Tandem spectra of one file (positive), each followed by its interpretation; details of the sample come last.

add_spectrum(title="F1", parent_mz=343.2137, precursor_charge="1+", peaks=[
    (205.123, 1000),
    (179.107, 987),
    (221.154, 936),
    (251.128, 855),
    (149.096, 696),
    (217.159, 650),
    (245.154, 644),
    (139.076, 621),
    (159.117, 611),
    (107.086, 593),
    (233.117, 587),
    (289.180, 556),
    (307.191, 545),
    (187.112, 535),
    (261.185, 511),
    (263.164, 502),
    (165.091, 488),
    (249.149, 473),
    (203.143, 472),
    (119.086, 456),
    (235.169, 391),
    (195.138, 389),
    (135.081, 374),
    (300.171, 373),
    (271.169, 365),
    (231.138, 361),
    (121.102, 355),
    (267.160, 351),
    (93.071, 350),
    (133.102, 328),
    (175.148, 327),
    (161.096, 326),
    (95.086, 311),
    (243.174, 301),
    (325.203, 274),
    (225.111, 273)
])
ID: C18H31O6+; most likely C18H30O6 as [M+H]+. No structure assigned. Confidence 0.91. Eluted at 3.7 min.
Peak assignments: 93.071 C7H9+; 95.086 C7H11+; 107.086 C8H11+; 119.086 C9H11+; 121.102 C9H13+; 133.102 C10H13+; 135.081 C9H11O+; 139.076 C8H11O2+; 149.096 C10H13O+; 159.117 C12H15+; 161.096 C11H13O+; 165.091 C10H13O2+; 175.148 C13H19+; 179.107 C11H15O2+; 187.112 C13H15O+; 195.138 C12H19O2+; 217.159 C15H21O+; 221.154 C14H21O2+; 231.138 C15H19O2+; 235.169 C15H23O2+; 243.174 C17H23O+; 245.154 C16H21O2+; 249.149 C15H21O3+; 261.185 C17H25O2+; 263.164 C16H23O3+; 267.160 C15H23O4+; 271.169 C18H23O2+; 289.180 C18H25O3+; 307.191 C18H27O4+; 325.203 C18H29O5+

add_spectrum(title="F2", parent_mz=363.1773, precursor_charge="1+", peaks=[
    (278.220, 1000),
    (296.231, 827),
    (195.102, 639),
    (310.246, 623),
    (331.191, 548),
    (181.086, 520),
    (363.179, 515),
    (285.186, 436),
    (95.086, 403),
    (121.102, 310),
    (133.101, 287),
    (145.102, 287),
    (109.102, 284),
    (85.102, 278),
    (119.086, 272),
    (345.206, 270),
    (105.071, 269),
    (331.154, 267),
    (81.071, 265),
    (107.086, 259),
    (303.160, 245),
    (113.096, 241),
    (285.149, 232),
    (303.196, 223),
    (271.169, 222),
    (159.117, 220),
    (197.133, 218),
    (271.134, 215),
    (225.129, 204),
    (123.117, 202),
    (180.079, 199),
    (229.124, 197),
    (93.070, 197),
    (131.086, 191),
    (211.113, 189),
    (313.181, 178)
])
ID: Best ion formula, uncertain: C18H28NaO6+. Another ion of the same compound would help confirm this. Confidence 0.66. Eluted at 5.3 min.
Peak assignments: 81.071 C6H9+; 85.102 C6H13+; 93.070 C7H9+; 95.086 C7H11+; 105.071 C8H9+; 107.086 C8H11+; 109.102 C8H13+; 113.096 C7H13O+; 119.086 C9H11+; 121.102 C9H13+; 123.117 C9H15+; 131.086 C10H11+; 133.101 C10H13+; 145.102 C11H13+; 159.117 C12H15+; 180.079 C10H12O3+•; 181.086 C10H13O3+; 195.102 C11H15O3+; 197.133 C15H17+; 211.113 C15H15O+; 225.129 C16H17O+; 229.124 C15H17O2+; 271.134 C17H19O3+; 271.169 C18H23O2+; 285.149 C18H21O3+; 303.160 C18H23O4+; 331.154 C17H24NaO5+; 363.179 C18H28NaO6+ (precursor)

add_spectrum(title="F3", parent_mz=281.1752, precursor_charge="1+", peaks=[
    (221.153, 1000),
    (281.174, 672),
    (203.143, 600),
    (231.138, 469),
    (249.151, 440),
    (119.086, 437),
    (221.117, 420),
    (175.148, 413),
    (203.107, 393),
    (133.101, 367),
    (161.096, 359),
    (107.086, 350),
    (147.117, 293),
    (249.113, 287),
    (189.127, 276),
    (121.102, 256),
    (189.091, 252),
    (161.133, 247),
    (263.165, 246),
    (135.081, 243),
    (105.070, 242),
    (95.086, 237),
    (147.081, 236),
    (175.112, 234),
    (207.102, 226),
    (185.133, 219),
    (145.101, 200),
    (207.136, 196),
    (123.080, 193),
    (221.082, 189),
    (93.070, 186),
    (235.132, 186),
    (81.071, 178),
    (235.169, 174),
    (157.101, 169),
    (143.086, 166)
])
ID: Precursor loses H2O to 263.165, CH4O to 249.151. Low-mass fragments fit 161.133 C12H17+, 147.117 C11H15+, 145.101 C11H13+, 133.101 C10H13+, 121.102 C9H13+, 119.086 C9H11+, 107.086 C8H11+, 105.070 C8H9+, 95.086 C7H11+, 93.070 C7H9+, 81.071 C6H9+. Eluted at 5.0 min.

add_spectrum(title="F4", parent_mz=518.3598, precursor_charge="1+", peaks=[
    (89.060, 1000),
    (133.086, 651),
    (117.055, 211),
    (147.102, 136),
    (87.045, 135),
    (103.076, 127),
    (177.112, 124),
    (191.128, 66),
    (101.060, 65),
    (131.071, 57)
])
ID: Low-mass fragments fit 131.071 C6H11O3+, 117.055 C5H9O3+, 103.076 C5H11O2+, 101.060 C5H9O2+, 89.060 C4H9O2+, 87.045 C4H7O2+. Possible markers: 89.060 (polyethylene glycol unit). Candidate ion formulas, none certain: C27H53NO6P+, score 0.49. Eluted at 3.5 min.

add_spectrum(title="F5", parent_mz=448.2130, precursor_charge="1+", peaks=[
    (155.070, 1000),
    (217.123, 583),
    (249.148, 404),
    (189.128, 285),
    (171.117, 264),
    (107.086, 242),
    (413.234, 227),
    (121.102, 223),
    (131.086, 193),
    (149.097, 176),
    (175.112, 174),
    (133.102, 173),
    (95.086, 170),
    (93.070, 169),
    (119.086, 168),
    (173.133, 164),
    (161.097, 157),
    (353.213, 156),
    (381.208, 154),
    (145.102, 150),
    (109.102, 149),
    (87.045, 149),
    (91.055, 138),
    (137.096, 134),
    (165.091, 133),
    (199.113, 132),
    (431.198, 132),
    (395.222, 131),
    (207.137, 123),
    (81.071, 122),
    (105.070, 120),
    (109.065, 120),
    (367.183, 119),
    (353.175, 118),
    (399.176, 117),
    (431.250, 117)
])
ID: Low-mass fragments fit 173.133 C13H17+, 171.117 C13H15+, 149.097 C10H13O+, 145.102 C11H13+, 133.102 C10H13+, 131.086 C10H11+, 121.102 C9H13+, 119.086 C9H11+, 109.102 C8H13+, 109.065 C7H9O+, 107.086 C8H11+, 105.070 C8H9+, 95.086 C7H11+, 93.070 C7H9+, 91.055 C7H7+, 87.045 C4H7O2+, 81.071 C6H9+. Candidate ion formulas, none certain: C22H35NNaO5S+, score 0.08. Eluted at 5.3 min.

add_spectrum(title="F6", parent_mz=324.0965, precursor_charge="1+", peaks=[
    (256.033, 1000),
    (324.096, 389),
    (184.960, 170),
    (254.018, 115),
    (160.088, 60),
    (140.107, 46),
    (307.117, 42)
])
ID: Best ion formula, uncertain: C16H23BrNO+. Confidence 0.58. Eluted at 3.5 min.
Peak assignments: 140.107 C8H14NO+; 184.960 C7H6BrO+; 254.018 C11H13BrNO+; 256.033 C11H15BrNO+; 324.096 C16H23BrNO+ (precursor)

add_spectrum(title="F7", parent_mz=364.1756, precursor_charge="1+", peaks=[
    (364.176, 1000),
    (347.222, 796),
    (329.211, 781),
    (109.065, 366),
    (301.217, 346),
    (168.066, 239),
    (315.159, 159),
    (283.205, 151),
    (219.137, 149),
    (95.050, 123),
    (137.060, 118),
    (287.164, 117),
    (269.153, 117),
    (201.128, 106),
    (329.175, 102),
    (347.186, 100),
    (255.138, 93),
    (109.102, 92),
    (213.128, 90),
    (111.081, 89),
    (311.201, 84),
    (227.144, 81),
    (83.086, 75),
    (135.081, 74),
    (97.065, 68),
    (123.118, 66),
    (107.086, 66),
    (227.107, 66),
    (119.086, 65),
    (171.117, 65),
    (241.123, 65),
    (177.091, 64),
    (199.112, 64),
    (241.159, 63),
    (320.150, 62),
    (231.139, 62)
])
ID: Ion formula C19H26NO6+; adduct and structure open. A better scan would help confirm this. Eluted at 5.4 min.

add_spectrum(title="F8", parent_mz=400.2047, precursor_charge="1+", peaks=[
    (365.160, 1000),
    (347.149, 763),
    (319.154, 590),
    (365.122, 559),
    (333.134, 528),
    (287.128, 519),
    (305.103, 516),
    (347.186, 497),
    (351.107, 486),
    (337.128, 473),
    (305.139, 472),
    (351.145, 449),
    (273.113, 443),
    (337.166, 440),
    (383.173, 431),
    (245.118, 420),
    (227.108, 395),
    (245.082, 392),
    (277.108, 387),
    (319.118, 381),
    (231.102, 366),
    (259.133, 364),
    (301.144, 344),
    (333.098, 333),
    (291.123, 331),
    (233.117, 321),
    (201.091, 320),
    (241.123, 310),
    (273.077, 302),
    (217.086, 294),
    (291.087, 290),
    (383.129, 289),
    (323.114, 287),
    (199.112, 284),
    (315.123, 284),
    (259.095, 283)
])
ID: Likely metal adduct ion. Confidence 0.68. Eluted at 3.8 min.

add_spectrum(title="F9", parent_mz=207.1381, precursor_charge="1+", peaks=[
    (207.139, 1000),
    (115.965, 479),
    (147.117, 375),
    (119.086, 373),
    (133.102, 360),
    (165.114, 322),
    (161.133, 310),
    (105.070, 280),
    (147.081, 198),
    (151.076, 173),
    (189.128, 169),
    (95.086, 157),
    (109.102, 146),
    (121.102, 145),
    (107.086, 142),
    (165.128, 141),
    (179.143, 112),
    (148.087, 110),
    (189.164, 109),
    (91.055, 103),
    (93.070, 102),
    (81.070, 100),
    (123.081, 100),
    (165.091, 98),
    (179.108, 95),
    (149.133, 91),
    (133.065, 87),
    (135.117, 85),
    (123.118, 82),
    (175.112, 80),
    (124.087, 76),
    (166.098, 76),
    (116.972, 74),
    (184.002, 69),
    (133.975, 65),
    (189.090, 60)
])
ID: Best ion formula, uncertain: C13H19O2+. Confidence 0.86. Eluted at 5.4 min.
Peak assignments: 81.070 C6H9+; 91.055 C7H7+; 93.070 C7H9+; 95.086 C7H11+; 105.070 C8H9+; 107.086 C8H11+; 109.102 C8H13+; 119.086 C9H11+; 121.102 C9H13+; 123.081 C8H11O+; 123.118 C9H15+; 133.065 C9H9O+; 133.102 C10H13+; 135.117 C10H15+; 147.081 C10H11O+; 147.117 C11H15+; 149.133 C11H17+; 151.076 C9H11O2+; 161.133 C12H17+; 165.091 C10H13O2+; 165.128 C11H17O+; 175.112 C12H15O+; 179.108 C11H15O2+; 179.143 C12H19O+; 189.128 C13H17O+; 207.139 C13H19O2+ (precursor)

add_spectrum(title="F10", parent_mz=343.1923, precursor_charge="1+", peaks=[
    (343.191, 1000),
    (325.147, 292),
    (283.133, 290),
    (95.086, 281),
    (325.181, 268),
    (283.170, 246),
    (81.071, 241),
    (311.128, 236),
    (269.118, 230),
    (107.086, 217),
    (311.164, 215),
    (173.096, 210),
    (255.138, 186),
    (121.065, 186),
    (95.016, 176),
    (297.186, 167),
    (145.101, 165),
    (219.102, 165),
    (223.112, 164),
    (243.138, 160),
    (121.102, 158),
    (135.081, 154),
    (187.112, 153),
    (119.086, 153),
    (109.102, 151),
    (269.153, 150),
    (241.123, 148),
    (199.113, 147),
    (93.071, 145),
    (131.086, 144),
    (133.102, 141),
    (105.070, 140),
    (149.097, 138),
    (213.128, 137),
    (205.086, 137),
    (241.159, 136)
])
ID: Ion formula C21H27O4+; adduct and structure open. Confidence 0.97. Eluted at 5.2 min.
Peak assignments: 81.071 C6H9+; 93.071 C7H9+; 95.086 C7H11+; 105.070 C8H9+; 107.086 C8H11+; 109.102 C8H13+; 119.086 C9H11+; 121.065 C8H9O+; 121.102 C9H13+; 131.086 C10H11+; 133.102 C10H13+; 135.081 C9H11O+; 145.101 C11H13+; 149.097 C10H13O+; 173.096 C12H13O+; 187.112 C13H15O+; 199.113 C14H15O+; 205.086 C12H13O3+; 213.128 C15H17O+; 219.102 C13H15O3+; 223.112 C16H15O+; 241.123 C16H17O2+; 241.159 C17H21O+; 243.138 C16H19O2+; 255.138 C17H19O2+; 269.118 C17H17O3+; 283.133 C18H19O3+; 283.170 C19H23O2+; 297.186 C20H25O2+; 311.164 C20H23O3+; 325.181 C21H25O3+; 343.191 C21H27O4+ (precursor)

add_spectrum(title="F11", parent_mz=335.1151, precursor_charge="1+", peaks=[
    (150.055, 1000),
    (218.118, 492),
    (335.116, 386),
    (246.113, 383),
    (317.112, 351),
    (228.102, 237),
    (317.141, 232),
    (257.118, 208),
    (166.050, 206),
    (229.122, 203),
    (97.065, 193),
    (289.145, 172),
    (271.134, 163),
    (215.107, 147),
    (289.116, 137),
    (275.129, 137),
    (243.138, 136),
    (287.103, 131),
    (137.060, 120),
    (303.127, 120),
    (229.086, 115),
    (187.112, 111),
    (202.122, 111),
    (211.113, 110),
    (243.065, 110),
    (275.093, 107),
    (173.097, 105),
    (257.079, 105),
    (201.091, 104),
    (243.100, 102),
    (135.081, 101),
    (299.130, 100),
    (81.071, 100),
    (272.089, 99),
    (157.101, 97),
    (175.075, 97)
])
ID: Low-mass fragments fit 157.101 C12H13+, 135.081 C9H11O+, 97.065 C6H9O+, 81.071 C6H9+. Eluted at 3.8 min.

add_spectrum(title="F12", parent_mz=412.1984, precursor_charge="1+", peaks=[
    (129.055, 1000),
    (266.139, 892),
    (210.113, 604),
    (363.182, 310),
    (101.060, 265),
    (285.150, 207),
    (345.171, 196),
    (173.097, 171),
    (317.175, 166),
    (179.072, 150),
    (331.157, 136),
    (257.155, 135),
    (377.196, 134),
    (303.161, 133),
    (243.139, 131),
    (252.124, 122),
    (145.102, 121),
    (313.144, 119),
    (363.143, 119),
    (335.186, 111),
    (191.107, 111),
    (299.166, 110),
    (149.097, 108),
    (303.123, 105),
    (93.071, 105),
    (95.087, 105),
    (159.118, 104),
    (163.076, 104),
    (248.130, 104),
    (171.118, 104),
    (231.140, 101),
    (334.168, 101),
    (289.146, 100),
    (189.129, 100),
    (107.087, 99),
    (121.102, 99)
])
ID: Low-mass fragments fit 171.118 C13H15+, 159.118 C12H15+, 149.097 C10H13O+, 145.102 C11H13+, 121.102 C9H13+, 107.087 C8H11+, 101.060 C5H9O2+, 95.087 C7H11+, 93.071 C7H9+. Candidate ion formulas, none certain: C20H30NO8+, score 0.11. Eluted at 5.1 min.

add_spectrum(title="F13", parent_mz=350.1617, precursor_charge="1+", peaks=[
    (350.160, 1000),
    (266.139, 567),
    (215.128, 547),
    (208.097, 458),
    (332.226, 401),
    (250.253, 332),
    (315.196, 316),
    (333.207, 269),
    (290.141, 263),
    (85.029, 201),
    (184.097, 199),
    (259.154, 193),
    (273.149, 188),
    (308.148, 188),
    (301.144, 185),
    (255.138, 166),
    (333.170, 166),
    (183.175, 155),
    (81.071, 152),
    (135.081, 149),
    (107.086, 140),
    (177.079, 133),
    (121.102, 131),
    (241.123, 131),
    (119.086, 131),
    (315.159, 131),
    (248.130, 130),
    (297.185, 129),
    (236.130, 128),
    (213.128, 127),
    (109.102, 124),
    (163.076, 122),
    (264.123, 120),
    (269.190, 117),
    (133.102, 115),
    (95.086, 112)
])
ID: Precursor loses C2H4O2 to 290.141. Low-mass fragments fit 135.081 C9H11O+, 133.102 C10H13+, 121.102 C9H13+, 119.086 C9H11+, 109.102 C8H13+, 107.086 C8H11+, 95.086 C7H11+, 85.029 C4H5O2+, 81.071 C6H9+. Eluted at 5.2 min.

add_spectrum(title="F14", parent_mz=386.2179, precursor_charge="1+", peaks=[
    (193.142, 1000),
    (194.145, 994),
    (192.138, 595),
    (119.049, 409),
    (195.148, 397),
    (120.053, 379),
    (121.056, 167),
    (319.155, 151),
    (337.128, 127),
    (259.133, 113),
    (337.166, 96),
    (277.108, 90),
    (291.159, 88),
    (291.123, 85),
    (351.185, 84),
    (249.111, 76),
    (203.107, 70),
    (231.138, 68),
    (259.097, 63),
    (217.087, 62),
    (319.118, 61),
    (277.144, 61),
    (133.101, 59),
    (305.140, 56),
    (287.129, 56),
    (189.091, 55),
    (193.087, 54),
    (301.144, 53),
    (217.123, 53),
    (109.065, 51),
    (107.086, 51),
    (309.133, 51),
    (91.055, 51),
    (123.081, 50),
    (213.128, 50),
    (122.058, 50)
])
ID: Ion formula C19H32NO7+; adduct and structure open. A better scan would help confirm this. Eluted at 4.6 min.

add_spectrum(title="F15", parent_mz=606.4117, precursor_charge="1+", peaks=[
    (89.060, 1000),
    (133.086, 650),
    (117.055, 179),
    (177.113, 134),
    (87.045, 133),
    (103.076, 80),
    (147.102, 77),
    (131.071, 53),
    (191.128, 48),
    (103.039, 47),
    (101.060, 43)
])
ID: Low-mass fragments fit 117.055 C5H9O3+, 103.076 C5H11O2+, 89.060 C4H9O2+, 87.045 C4H7O2+. Possible markers: 89.060 (polyethylene glycol unit). Candidate ion formulas, none certain: C31H61NO8P+, score 0.33. Eluted at 3.6 min.

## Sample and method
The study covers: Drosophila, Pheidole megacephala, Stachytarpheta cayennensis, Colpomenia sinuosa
Mass spectrometer: Q Exactive
Material: seawater dissolved organic matter
Extract: methanol (100%)
Method: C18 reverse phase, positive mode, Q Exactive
Latitude and longitude as deposited: 21.64 N, 158.06 W
Title: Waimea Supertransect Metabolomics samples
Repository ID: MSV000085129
